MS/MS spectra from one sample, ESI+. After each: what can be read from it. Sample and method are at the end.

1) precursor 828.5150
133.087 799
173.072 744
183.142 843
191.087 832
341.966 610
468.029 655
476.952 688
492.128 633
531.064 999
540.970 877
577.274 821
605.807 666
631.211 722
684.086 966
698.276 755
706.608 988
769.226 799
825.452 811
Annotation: Ion formula probably C36H78NO19+. This scan alone may not settle the call. Much of the strong signal is not assigned to this ion. Elutes at 3.3 min.

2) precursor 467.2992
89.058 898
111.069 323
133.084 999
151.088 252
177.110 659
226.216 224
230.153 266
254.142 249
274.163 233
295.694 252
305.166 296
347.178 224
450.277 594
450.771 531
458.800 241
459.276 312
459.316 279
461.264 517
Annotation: Low-mass fragments fit 89.058 C4H9O2+. Commonly read as 89.058 (polyethylene glycol unit), though other structures fit. Elutes at 3.4 min.

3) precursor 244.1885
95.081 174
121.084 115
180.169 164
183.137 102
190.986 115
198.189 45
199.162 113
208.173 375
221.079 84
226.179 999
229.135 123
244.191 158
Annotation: Ion formula probably C13H26NO3+. Elutes at 4.1 min.

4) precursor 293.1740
95.083 84
161.129 50
171.116 55 C13H15+
173.095 67 C12H13O+
177.090 51 C11H13O2+
183.174 52
187.112 57 C13H15O+
201.127 56 C14H17O+ loss of C3H8O3
219.174 61 C15H23O+ loss of C2H2O3
229.160 280 C16H21O+ loss of CH2O2 + H2O
230.159 134
232.993 59
247.170 999 C16H23O2+ loss of CH2O2
248.169 129
249.170 50
275.166 109 C17H23O3+ loss of H2O
276.170 65
293.171 299
Annotation: Ion C17H25O4+, likely [M+H]+ of C17H24O4; structure open. (p = 0.83). Elutes at 3.8 min.

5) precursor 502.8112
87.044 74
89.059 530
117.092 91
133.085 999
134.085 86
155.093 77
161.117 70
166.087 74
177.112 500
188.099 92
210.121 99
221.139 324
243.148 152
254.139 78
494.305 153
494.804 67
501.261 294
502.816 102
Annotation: Low-mass fragments fit 89.059 C4H9O2+, 87.044 C4H7O2+. Commonly read as 89.059 (polyethylene glycol unit), though other structures fit. Elutes at 3.4 min.

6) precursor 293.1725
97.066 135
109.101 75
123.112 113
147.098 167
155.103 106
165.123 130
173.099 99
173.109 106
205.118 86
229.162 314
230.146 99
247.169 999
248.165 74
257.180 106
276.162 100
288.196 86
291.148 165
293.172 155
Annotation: Ion formula probably C17H25O4+. This scan alone may not settle the call. Elutes at 3.9 min.

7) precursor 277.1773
109.064 49 C7H9O+
111.075 33
118.068 34
121.063 42 C8H9O+
121.098 117
123.077 112
124.078 26
157.104 29
167.103 29
171.117 24 C13H15+
203.171 26
205.098 27
213.165 161 C16H21+ loss of CH2O2 + H2O
219.135 27
231.175 288 C16H23O+ loss of CH2O2
232.178 47
259.171 47 C17H23O2+ loss of H2O
277.180 999 C17H25O3+ precursor
Annotation: The ion is C17H25O3+. This scan alone may not settle the call. (p = 0.93). Elutes at 4.3 min.

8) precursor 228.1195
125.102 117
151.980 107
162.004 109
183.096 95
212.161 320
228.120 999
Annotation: The ion is C9H19NNaO4+. Another ion of the same compound would help confirm this. Elutes at 3.7 min.

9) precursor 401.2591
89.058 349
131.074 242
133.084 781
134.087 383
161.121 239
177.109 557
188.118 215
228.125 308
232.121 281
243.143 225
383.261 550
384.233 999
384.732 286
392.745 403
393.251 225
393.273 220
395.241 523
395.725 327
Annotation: Losses from the precursor: NH3 to 384.233. Low-mass fragments fit 89.058 C4H9O2+. Commonly read as 89.058 (polyethylene glycol unit), though other structures fit. Elutes at 3.2 min.

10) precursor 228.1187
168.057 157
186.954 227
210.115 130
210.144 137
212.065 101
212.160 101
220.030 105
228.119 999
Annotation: The ion is C9H19NNaO4+. Another ion of the same compound would help confirm this. Elutes at 4.0 min.

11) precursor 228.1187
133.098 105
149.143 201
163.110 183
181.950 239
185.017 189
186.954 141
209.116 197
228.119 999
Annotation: Ion formula probably C9H19NNaO4+. Another ion of the same compound would help confirm this. Elutes at 3.8 min.

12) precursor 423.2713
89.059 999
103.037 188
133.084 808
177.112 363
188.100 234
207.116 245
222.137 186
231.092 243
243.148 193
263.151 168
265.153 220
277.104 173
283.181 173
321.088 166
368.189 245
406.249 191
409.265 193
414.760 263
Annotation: Low-mass fragments fit 103.037 C4H7O3+, 89.059 C4H9O2+. Commonly read as 89.059 (polyethylene glycol unit), though other structures fit. Elutes at 3.3 min.

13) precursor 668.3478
133.084 103 C6H13O3+
134.086 76
193.047 728 C10H9O4+
194.050 78
234.135 34 C10H20NO5+
237.073 313 C12H13O5+
281.091 39
283.168 34 C19H23O2+
325.127 92 C16H21O7+
456.113 35
474.782 39
622.026 138
623.017 36
651.325 313 C30H51O15+ loss of NH3
652.329 78
653.320 68
666.377 39
668.349 999 C30H54NO15+ precursor
Annotation: Ion C30H54NO15+, likely [M+NH4]+ of C30H50O15; structure open. This scan alone may not settle the call. (p = 0.75). Elutes at 3.6 min.

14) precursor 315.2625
97.105 22
155.138 21
165.072 26
192.884 21
212.199 999 C13H26NO+
213.202 165
255.206 21
269.188 31
276.189 21
279.206 20
282.181 28
299.191 21
315.259 214
Annotation: The ion is C17H35N2O3+. This scan alone may not settle the call. (p = 0.97). Elutes at 4.0 min.
Chance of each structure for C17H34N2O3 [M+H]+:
- 2-[3-(decanoylamino)propyl-dimethylazaniumyl]acetate, CCCCCCCCCC(=O)NCCC[N+](C)(C)CC(=O)[O-] (48%)
- none of these (52%)

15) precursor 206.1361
102.053 340 C4H8NO2+ from *C(=O)NCCCO
124.086 39
142.120 210
161.019 119
170.119 344 C9H16NO2+ loss of 2 H2O
170.164 123
177.124 249
188.127 217 C9H18NO3+ loss of H2O
206.136 999 C9H20NO4+ precursor
Annotation: [M+H]+ of C9H19NO4, probably Dexpanthenol, CC(C)(CO)C(O)C(=O)NCCCO. This scan alone may not settle the call. (p = 0.81). Elutes at 4.0 min.
Chance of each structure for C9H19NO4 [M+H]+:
- Dexpanthenol, CC(C)(CO)C(O)C(=O)NCCCO (81%)
- none of these (19%)

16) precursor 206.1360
76.073 50
102.055 167 C4H8NO2+ from *C(=O)NCCCO
125.983 135
146.961 129
152.098 37
170.119 102
186.998 80
188.128 413 C9H18NO3+ loss of H2O
206.136 999 C9H20NO4+ precursor
Annotation: [M+H]+ of C9H19NO4, probably Dexpanthenol, CC(C)(CO)C(O)C(=O)NCCCO. This scan alone may not settle the call. (p = 0.80). Elutes at 3.7 min.
Chance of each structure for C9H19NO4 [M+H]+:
- Dexpanthenol, CC(C)(CO)C(O)C(=O)NCCCO (80%)
- none of these (20%)

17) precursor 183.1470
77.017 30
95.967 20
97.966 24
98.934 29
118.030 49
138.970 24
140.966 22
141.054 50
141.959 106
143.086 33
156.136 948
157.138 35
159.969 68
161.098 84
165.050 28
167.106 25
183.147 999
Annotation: Ion formula probably C10H19N2O+. This scan alone may not settle the call. Much of the strong signal is not assigned to this ion. Elutes at 3.3 min.

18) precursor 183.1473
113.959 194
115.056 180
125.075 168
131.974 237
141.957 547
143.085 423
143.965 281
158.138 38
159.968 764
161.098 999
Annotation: Ion formula probably C10H19N2O+. This scan alone may not settle the call. Much of the strong signal is not assigned to this ion. Elutes at 3.4 min.

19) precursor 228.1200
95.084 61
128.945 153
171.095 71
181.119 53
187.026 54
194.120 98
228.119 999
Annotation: The ion is C9H19NNaO4+. Another ion of the same compound would help confirm this. Elutes at 3.8 min.

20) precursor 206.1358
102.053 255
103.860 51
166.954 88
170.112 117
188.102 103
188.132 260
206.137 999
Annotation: The ion is C9H20NO4+. Elutes at 3.4 min.

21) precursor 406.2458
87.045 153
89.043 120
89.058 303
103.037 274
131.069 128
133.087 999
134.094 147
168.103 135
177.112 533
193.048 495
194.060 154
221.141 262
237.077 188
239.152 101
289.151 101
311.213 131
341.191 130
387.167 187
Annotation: Low-mass fragments fit 103.037 C4H7O3+, 89.058 C4H9O2+, 87.045 C4H7O2+. Commonly read as 89.058 (polyethylene glycol unit), though other structures fit. Elutes at 3.3 min.

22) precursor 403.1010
149.027 64
175.093 53
193.048 999 C10H9O4+
194.051 128
201.126 47
228.125 49
237.078 383 C12H13O5+
313.066 40
321.206 59
341.066 202 C18H13O7+ loss of C2H6O2
342.064 51
343.076 45
359.077 464 C18H15O8+ loss of C2H4O
361.080 48
381.090 42
385.092 639 C20H17O8+ loss of H2O
386.095 79
401.200 41
Annotation: Tentatively O=C(O)c1ccc(C(=O)OCCOC(=O)c2ccc(C(=O)OCCO)cc2)cc1 (C20H18O9, [M+H]+). Class: Benzene and substituted derivatives. (p = 0.55). Elutes at 4.2 min.
Chance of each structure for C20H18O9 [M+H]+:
- O=C(O)c1ccc(C(=O)OCCOC(=O)c2ccc(C(=O)OCCO)cc2)cc1 (55%)
- O=C(O)c1ccc(C(=O)OCCOCCOC(=O)c2ccc(C(=O)O)cc2)cc1 (3%)
- none of these (42%)

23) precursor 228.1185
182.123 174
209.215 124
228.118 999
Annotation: The ion is C9H19NNaO4+. Another ion of the same compound would help confirm this. Elutes at 3.7 min.

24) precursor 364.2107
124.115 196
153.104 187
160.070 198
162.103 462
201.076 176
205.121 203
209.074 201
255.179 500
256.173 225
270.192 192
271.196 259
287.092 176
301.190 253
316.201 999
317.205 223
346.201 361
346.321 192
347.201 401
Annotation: Ion formula probably C20H30NO5+. This scan alone may not settle the call. Much of the strong signal is not assigned to this ion. Elutes at 4.2 min.

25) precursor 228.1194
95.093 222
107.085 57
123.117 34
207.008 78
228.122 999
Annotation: The ion is C9H19NNaO4+. Another ion of the same compound would help confirm this. Elutes at 4.3 min.

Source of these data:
Sample origin: Homo sapiens
Mass spectrometer: maXis
Preparation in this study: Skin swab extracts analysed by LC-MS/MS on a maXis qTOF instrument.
Material: skin swab extract
Title: skin swabs
